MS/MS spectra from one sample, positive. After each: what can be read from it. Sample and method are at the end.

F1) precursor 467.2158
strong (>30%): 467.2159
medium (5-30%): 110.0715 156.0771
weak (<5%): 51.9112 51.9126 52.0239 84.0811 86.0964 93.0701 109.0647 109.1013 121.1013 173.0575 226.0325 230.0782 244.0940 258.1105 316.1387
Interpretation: Composition C24H32N2NaO6+; not identified further. This ion alone may not settle the call. tR 3.0 min.

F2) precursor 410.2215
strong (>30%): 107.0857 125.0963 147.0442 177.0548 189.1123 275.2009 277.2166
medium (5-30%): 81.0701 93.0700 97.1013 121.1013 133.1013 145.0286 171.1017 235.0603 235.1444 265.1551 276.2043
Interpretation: By mass alone: 171.1017 C9H15O3+, 133.1013 C10H13+, 125.0963 C8H13O+, 107.0857 C8H11+, 97.1013 C7H13+, 93.0700 C7H9+, 81.0701 C6H9+. tR 3.1 min.

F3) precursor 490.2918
strong (>30%): 72.0812 [C4H10N+] 137.0599 [C8H9O2+] 250.1441 [C14H20NO3+] 267.1706 [C14H23N2O3+] 445.2338 [C24H33N2O6+ (C2H7N lost)]
medium (5-30%): 179.0704 [C10H11O3+] 249.1601 [C14H21N2O2+] 251.1474 268.1742 446.2368
weak (<5%): 73.0845 138.0631
Interpretation: Tentative composition C26H40N3O6+. tR 3.0 min.

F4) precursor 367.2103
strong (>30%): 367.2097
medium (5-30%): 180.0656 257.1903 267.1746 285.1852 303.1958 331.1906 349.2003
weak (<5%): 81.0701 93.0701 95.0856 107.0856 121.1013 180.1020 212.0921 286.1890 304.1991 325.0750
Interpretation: Mass differences fit H2O to 349.2003. By mass alone: 107.0856 C8H11+, 95.0856 C7H11+, 93.0701 C7H9+, 81.0701 C6H9+. tR 3.0 min.

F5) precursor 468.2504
strong (>30%): 110.0714 [C5H8N3+] 156.0770 [C6H10N3O2+] 344.1735 [C19H24N2O4+•]
medium (5-30%): 86.0967 [C5H12N+] 146.0813 [C6H12NO3+] 157.0803 185.0964 [C13H13O+] 285.1603 [C17H21N2O2+ (C9H13NO3 lost)] 310.0748 343.1658 [C19H23N2O4+ (C7H11NO lost)] 345.1770 468.2503 [C26H34N3O5+ (precursor)]
weak (<5%): 81.0701 [C6H9+] 100.0757 [C5H10NO+] 107.0494 [C7H7O+] 111.0748 213.1601 [C11H21N2O2+] 228.1023 [C14H14NO2+]
Interpretation: Tentative composition C26H34N3O5+. This spectrum alone may not be enough to confirm it. tR 3.1 min.

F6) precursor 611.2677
strong (>30%): 126.0222 [C2H8NO3S+] 335.2375
medium (5-30%): 199.1481 [C15H19+] 208.0641 [C7H14NO4S+] 209.1326 227.1433 [C16H19O+] 235.1484 253.1590 317.2267 336.2409 337.2539 [C24H33O+] 353.2479 460.2519 462.2686 478.2629 479.2661 496.2740 514.2827 [C26H44NO7S+ (H3NO3S lost)]
Interpretation: C26H47N2O10S2+; most likely C26H43NO10S2 as [M+NH4]+. No structure assigned. tR 3.1 min.

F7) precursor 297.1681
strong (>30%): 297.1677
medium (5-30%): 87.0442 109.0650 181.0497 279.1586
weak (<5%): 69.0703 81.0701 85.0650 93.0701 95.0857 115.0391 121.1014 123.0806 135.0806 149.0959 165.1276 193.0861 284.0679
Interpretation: Mass differences fit H2O to 279.1586. By mass alone: 165.1276 C11H17O+, 149.0959 C10H13O+, 135.0806 C9H11O+, 123.0806 C8H11O+, 115.0391 C5H7O3+, 109.0650 C7H9O+, 95.0857 C7H11+, 93.0701 C7H9+, 87.0442 C4H7O2+, 85.0650 C5H9O+, 81.0701 C6H9+, 69.0703 C5H9+. tR 3.0 min.

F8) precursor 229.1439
strong (>30%): 67.0546 [C5H7+ (C7H14O4 lost)] 81.0701 [C6H9+ (C6H12O4 lost)] 109.0651 [C7H9O+ (C5H12O3 lost)] 109.1014 [C8H13+ (C4H8O4 lost)] 111.0808 [C7H11O+ (C5H10O3 lost)] 123.1170 [C9H15+ (C3H6O4 lost)] 147.1171 [C11H15+ (CH6O4 lost)] 165.1276 [C11H17O+ (CH2O2 + H2O lost)] 229.1439 [C12H21O4+ (precursor)]
medium (5-30%): 93.0700 [C7H9+ (C5H12O4 lost)] 107.0857 [C8H11+ (C4H10O4 lost)] 119.0858 [C9H11+ (C3H10O4 lost)] 121.1014 133.1013 [C10H13+ (C2H8O4 lost)] 170.0896 175.1120 [C12H15O+ (3 H2O lost)] 185.0712 193.1228 [C12H17O2+ (2 H2O lost)]
Interpretation: A weak lead: FA 12:2;O2, C12H20O4, [M+H]+. tR 3.0 min.

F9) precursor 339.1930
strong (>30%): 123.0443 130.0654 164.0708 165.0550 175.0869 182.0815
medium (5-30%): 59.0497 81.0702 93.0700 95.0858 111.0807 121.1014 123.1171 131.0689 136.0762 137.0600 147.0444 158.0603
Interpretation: Tentative composition C20H28NaO3+. This ion alone may not settle the call. Much of the strong signal is not assigned to this ion. tR 3.0 min.

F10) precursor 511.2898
strong (>30%): 86.0966 [C5H12N+] 130.0655 [C9H8N+] 142.1593 [C9H20N+] 146.0603 [C9H8NO+] 180.1023 [C10H14NO2+] 301.1530 [C15H22N2NaO3+] 414.2357 511.2896 [C26H40N4NaO5+ (precursor)]
medium (5-30%): 70.0656 [C4H8N+] 72.0811 [C4H10N+] 89.0598 104.1071 [C5H14NO+] 121.1013 126.0221 142.0630 [C8H9NNa+] 188.0684 [C9H11NNaO2+] 206.1180 [C12H16NO2+] 368.2311 [C20H31N3NaO2+ (C6H9NO3 lost)]
Interpretation: C26H40N4NaO5+; most likely C26H40N4O5 as [M+Na]+. No structure assigned. Likely class: Polypeptides. A better scan would help confirm this. tR 3.0 min.

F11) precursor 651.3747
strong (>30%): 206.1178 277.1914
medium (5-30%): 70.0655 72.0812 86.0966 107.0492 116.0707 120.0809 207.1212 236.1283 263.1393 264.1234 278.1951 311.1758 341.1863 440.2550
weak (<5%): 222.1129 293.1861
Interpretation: By mass alone: 120.0809 C8H10N+, 116.0707 C5H10NO2+, 107.0492 C7H7O+, 86.0966 C5H12N+, 72.0812 C4H10N+, 70.0655 C4H8N+. tR 3.2 min.

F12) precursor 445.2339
strong (>30%): 72.0812 [C4H10N+] 137.0599 [C8H9O2+] 250.1441 [C14H20NO3+ (C10H13NO3 lost)] 267.1707 [C14H23N2O3+ (C10H10O3 lost)]
medium (5-30%): 179.0705 [C10H11O3+] 249.1600 [C14H21N2O2+ (C10H12O4 lost)] 251.1475 268.1743 445.2337 [C24H33N2O6+ (precursor)]
weak (<5%): 138.0633
Interpretation: [M+H]+ of C24H32N2O6; best candidate, uncertain: JBIR-94, COc1cc(CCC(=O)NCCCCNC(=O)CCc2ccc(O)c(OC)c2)ccc1O. Likely class: Phenols. tR 3.0 min.
Ranked candidates for C24H32N2O6 [M+H]+: JBIR-94, COc1cc(CCC(=O)NCCCCNC(=O)CCc2ccc(O)c(OC)c2)ccc1O 0.70; not listed 0.30

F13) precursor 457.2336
strong (>30%): 70.0655 [C4H8N+] 107.0493 [C7H7O+] 125.1076 [C7H13N2+] 126.0916 [C7H12NO+] 144.1022 [C7H14NO2+] 206.1179 [C12H16NO2+] 291.1708 [C16H23N2O3+ (C9H10O3 lost)] 309.1814 [C16H25N2O4+ (C9H8O2 lost)]
medium (5-30%): 84.0810 [C5H10N+] 86.0967 [C5H12N+] 98.0603 [C5H8NO+] 117.0547 [C5H9O3+] 130.0864 [C6H12NO2+] 143.1181 [C7H15N2O+] 200.1645 [C11H22NO2+] 207.1215 214.1440 [C11H20NO3+] 292.1549 [C16H22NO4+ (C9H11NO2 lost)]
Interpretation: Tentative composition C25H33N2O6+. tR 3.0 min.
Ranked candidates for C25H32N2O6 [M+H]+: O=C(O)CCCN(CCCNC(=O)CCc1ccc(O)cc1)C(=O)CCc1ccc(O)cc1 (in silico) 0.12; not listed 0.88

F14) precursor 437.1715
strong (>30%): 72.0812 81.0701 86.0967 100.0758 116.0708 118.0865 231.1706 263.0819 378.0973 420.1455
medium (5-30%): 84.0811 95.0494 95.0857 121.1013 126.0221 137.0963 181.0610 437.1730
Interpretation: Mass differences fit NH3 to 420.1455, C3H9N to 378.0973. Ranked ion formulas (unconfirmed): C24H25N2O6+ (score 0.88, explains 96%); C16H29N4O8S+ (score 0.12, explains 100%). Top candidate: [M+H]+ of C24H24N2O6. Assuming C24H25N2O6+: main product ions: 420.1455 C24H22NO6+, 378.0973 C21H16NO6+, 263.0819 C16H11N2O2+, 181.0610 C8H9N2O3+, 137.0963 C9H13O+, 118.0865 C5H12NO2+, 116.0708 C5H10NO2+, 100.0758 C5H10NO+, 95.0857 C7H11+, 95.0494 C6H7O+, 86.0967 C5H12N+, 84.0811 C5H10N+, 81.0701 C6H9+, 72.0812 C4H10N+. tR 3.0 min.

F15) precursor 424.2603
strong (>30%): 72.0812 [C4H10N+] 86.0966 [C5H12N+] 165.1277 [C11H17O+] 188.1071 [C12H14NO+] 424.2587 [C25H34N3O3+ (precursor)]
medium (5-30%): 81.0702 [C6H9+] 84.0810 [C5H10N+] 95.0857 [C7H11+] 97.0649 [C6H9O+] 107.0857 [C8H11+] 109.0649 [C7H9O+] 109.1013 [C8H13+] 120.0809 [C8H10N+] 121.1014 131.0494 [C9H7O+] 206.1179 [C12H16NO2+] 289.1799 [C18H25O3+ (C7H9N3 lost)] 385.0375
Interpretation: C25H34N3O3+; most likely C25H33N3O3 as [M+H]+. No structure assigned. A better scan would help confirm this. tR 3.0 min.

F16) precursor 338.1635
strong (>30%): 69.0703 [C5H9+] 71.0495 [C4H7O+] 81.0701 [C6H9+] 93.0700 [C7H9+] 95.0856 [C7H11+] 99.0442 [C5H7O2+] 105.0700 [C8H9+] 107.0857 [C8H11+] 109.1014 [C8H13+] 119.0858 [C9H11+] 121.1014 123.1170 [C9H15+] 124.0759 [C7H10NO+] 130.0653 [C9H8N+] 175.1484 [C13H19+ (CH9NO6S lost)] 203.1434 221.1538 223.1696
Interpretation: Tentative composition C14H28NO6S+. This spectrum alone may not be enough to confirm it. tR 3.1 min.
Ranked candidates for C14H27NO6S [M+H]+: O=C(O)CCCCCCCCCCC(=O)NCCS(=O)(=O)O (in silico) 0.11; not listed 0.89

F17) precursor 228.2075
strong (>30%): 72.0812 [C4H10N+ (C8H16N2O lost)] 156.1385 [C9H18NO+ (C3H8N2 lost)] 183.1496 [C10H19N2O+ (C2H7N lost)]
medium (5-30%): 57.0704 [C4H9+ (C8H17N3O lost)] 95.0856 [C7H11+ (C5H15N3O lost)] 109.0650 [C7H9O+ (C5H17N3 lost)] 111.0442 119.0858 [C9H11+ (C3H15N3O lost)] 121.1012 133.1014 147.1170 149.0598 164.1149 169.0860 184.1000 185.1030 192.1103 193.1230
Interpretation: Tentative composition C12H26N3O+. A better scan would help confirm this. tR 3.1 min.

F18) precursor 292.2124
strong (>30%): 71.0495 [C4H7O+] 99.0442 [C5H7O2+ (C9H23NO3 lost)] 117.0548 [C5H9O3+ (C9H21NO2 lost)] 221.1540 [C14H21O2+ (H9NO3 lost)]
medium (5-30%): 67.0547 [C5H7+] 69.0703 [C5H9+] 81.0702 [C6H9+] 87.0443 [C4H7O2+] 93.0701 [C7H9+ (C7H21NO5 lost)] 95.0857 [C7H11+ (C7H19NO5 lost)] 109.1014 [C8H13+ (C6H17NO5 lost)] 111.0807 [C7H11O+ (C7H19NO4 lost)] 115.0392 [C5H7O3+ (C9H23NO2 lost)] 119.0857 [C9H11+ (C5H19NO5 lost)] 123.0806 [C8H11O+ (C6H19NO4 lost)] 139.0756 [C8H11O2+ (C6H19NO3 lost)] 175.1484 [C13H19+ (CH11NO5 lost)] 239.1645 [C14H23O3+ (2 H2O + NH3 lost)]
Interpretation: A weak lead: FA 14:1;O3, C14H26O5, [M+NH4]+. tR 3.0 min.

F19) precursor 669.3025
strong (>30%): 145.0286 [C9H5O2+] 177.0549 [C10H9O3+]
medium (5-30%): 149.0600 [C9H9O2+] 178.0581 181.0862 [C10H13O3+] 201.0548 [C12H9O3+] 209.0811 [C11H13O4+] 265.1551 [C14H21N2O3+] 267.1708 [C14H23N2O3+]
weak (<5%): 72.0812 93.0337 121.0650 146.0321 153.0913 167.0706 [C9H11O3+] 179.0705 [C10H11O3+] 191.0703 210.0852
Interpretation: Tentative composition C35H45N2O11+. tR 3.0 min.

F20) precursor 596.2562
strong (>30%): 126.0222 [C2H8NO3S+] 337.2530 [C24H33O+]
medium (5-30%): 85.0650 [C5H9O+] 107.0857 [C8H11+] 133.1013 [C10H13+] 147.1173 [C11H15+] 159.1171 [C12H15+] 161.1327 [C12H17+] 199.1483 [C15H19+] 208.0640 [C7H14NO4S+] 209.1328 [C16H17+] 213.1642 [C16H21+] 227.1434 [C16H19O+] 319.2425 [C24H31+] 320.2454 338.2566 462.2679 463.2721 [C23H43O7S+ (C3H3NO3S lost)]
Interpretation: Tentatively 3-Sulfocholyltaurine, CC(CCC(=O)NCCS(=O)(=O)O)C1CCC2C3C(O)CC4CC(OS(=O)(=O)O)CCC4(C)C3CC(O)C12C or a related isomer (C26H45NO10S2, [M+H]+). tR 3.0 min.
Ranked candidates for C26H45NO10S2 [M+H]+: CC(CCC(=O)NCCS(=O)(=O)O)C1CCC2C3C(OS(=O)(=O)O)CC4CC(O)CCC4(C)C3CC(O)C12C 0.10; 3-Sulfocholyltaurine, CC(CCC(=O)NCCS(=O)(=O)O)C1CCC2C3C(O)CC4CC(OS(=O)(=O)O)CCC4(C)C3CC(O)C12C 0.07; not listed 0.83

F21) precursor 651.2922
strong (>30%): 86.0967 [C5H12N+] 116.0708 [C5H10NO2+] 267.1708 [C14H23N2O3+]
medium (5-30%): 70.0656 [C4H8N+] 72.0812 [C4H10N+] 120.0810 [C8H10N+] 137.0600 [C8H9O2+] 167.0706 [C9H11O3+] 229.1552 [C11H21N2O3+] 230.0669 [C9H12NO6+] 231.0657 [C13H11O4+] 248.0770 [C9H14NO7+] 250.1441 [C14H20NO3+] 258.0610 [C10H12NO7+] 263.1395 [C14H19N2O3+] 264.1235 [C14H18NO4+] 311.1761 [C19H23N2O2+] 389.1547
Interpretation: Tentative composition C35H43N2O10+. This ion alone may not settle the call. tR 3.1 min.

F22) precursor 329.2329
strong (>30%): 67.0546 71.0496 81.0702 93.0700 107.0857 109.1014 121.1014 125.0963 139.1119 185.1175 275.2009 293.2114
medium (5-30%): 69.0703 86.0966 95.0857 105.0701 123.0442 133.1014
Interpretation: Mass differences fit 2 H2O to 293.2114, 3 H2O to 275.2009. By mass alone: 139.1119 C9H15O+, 125.0963 C8H13O+, 123.0442 C7H7O2+, 109.1014 C8H13+, 107.0857 C8H11+, 105.0701 C8H9+, 95.0857 C7H11+, 93.0700 C7H9+, 86.0966 C5H12N+, 81.0702 C6H9+, 71.0496 C4H7O+, 69.0703 C5H9+, 67.0546 C5H7+. tR 3.0 min.

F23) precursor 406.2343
strong (>30%): 137.0600 [C8H9O2+] 213.1600 [C11H21N2O2+ (C10H11NO3 lost)] 219.0656 [C12H11O4+ (C9H21N3O lost)] 327.1231 355.1181 373.1288
medium (5-30%): 81.0701 [C6H9+] 86.0967 [C5H12N+] 100.0758 [C5H10NO+] 112.1123 [C7H14N+] 123.1171 [C9H15+] 169.1338 [C9H17N2O+] 191.0701 [C11H11O3+] 203.0702 [C12H11O3+] 285.1125 337.1078 345.1341 389.2453
Interpretation: C21H32N3O5+; most likely C21H31N3O5 as [M+H]+. No structure assigned. A better scan would help confirm this. tR 3.1 min.

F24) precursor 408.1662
strong (>30%): 107.0857 [C8H11+] 275.2008 313.1075 [C18H17O5+ (C2H9NO3 lost)] 355.1180 [C20H19O6+ (2 H2O + NH3 lost)]
medium (5-30%): 81.0702 [C6H9+] 93.0700 [C7H9+] 97.1013 [C7H13+] 109.1012 [C8H13+] 121.1013 125.0963 [C8H13O+] 133.1013 [C10H13+] 137.0600 [C8H9O2+] 189.1123 [C9H17O4+] 273.1853 [C18H25O2+ (C2HNO6 lost)] 277.2166 291.1959 356.1219 373.1288 [C20H21O7+ (H2O + NH3 lost)]
Interpretation: C20H26NO8+; most likely C20H22O8 as [M+NH4]+. No structure assigned. tR 3.1 min.

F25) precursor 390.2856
strong (>30%): 149.0236 [C8H5O3+] 355.0817
medium (5-30%): 57.0705 [C4H9+] 70.0656 71.0859 [C5H11+] 81.0701 [C6H9+] 95.0493 [C6H7O+] 95.0857 [C7H11+] 107.0856 [C8H11+] 109.0650 [C7H9O+] 109.1014 [C8H13+] 116.0708 121.1014 137.0599 [C8H9O2+] 149.0601 [C9H9O2+] 201.0549 293.2112 [C18H29O3+ (C2H11NO3 lost)] 356.0858
Interpretation: C20H40NO6+; most likely C20H36O6 as [M+NH4]+. No structure assigned. tR 3.1 min.

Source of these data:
Species: Mus musculus
Acquired on: Q Exactive
Preparation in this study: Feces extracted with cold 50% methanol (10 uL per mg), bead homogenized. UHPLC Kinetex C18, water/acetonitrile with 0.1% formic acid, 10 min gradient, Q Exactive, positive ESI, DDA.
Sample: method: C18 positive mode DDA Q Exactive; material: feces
Title: Maternal Infant Mouse Antibiotics
Tags: antibiotics, milk
MassIVE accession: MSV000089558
